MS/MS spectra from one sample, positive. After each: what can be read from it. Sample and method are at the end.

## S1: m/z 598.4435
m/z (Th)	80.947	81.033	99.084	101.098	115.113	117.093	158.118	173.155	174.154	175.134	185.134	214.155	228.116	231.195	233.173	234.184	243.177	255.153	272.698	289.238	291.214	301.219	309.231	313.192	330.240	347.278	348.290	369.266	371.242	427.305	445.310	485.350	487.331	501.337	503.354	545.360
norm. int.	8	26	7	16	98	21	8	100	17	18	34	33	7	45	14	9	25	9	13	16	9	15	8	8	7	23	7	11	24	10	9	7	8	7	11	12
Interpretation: Candidate ion formulas, none certain: C37H60NO5+ 0.19. Low-mass fragments fit 117.093 C6H13O2+, 115.113 C7H15O+. Elutes at 8.9 min.

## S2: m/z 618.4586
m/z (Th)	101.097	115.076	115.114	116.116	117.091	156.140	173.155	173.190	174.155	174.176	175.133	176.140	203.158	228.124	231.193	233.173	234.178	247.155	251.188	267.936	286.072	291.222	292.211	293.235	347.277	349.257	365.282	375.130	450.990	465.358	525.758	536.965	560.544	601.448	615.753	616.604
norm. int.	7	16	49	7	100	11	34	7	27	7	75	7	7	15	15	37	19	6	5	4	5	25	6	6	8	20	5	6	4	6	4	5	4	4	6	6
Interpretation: Low-mass fragments fit 173.190 C11H25O+, 156.140 C9H18NO+. Elutes at 9.1 min.

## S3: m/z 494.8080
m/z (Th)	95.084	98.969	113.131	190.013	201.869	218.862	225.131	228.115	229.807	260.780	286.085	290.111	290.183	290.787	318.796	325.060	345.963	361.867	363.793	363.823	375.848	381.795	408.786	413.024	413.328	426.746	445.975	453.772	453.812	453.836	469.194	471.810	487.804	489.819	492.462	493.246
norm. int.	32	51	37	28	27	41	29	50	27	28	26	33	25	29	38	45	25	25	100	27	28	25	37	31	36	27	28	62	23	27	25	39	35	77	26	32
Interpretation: Neutral losses: C5H8 to 426.746. Low-mass fragments fit 113.131 C8H17+. Elutes at 9.6 min.

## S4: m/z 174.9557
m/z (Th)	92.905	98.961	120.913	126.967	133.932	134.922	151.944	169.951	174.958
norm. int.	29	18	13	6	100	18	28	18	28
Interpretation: Likely inorganic or metal-containing ion. (p = 0.80). Elutes at 9.8 min.

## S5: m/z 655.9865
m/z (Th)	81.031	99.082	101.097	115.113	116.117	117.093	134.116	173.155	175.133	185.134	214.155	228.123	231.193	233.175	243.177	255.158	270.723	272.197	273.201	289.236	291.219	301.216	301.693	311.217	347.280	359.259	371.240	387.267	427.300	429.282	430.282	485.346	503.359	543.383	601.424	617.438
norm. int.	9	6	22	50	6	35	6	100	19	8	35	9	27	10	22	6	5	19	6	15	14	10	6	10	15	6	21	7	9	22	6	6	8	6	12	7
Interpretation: Low-mass fragments fit 134.116 C6H16NO2+, 115.113 C7H15O+. Elutes at 9.3 min.

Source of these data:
Source: Homo sapiens
Acquired on: maXis
Preparation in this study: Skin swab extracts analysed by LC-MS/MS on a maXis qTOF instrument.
Sample metadata: material: skin swab extract
Study: skin swabs
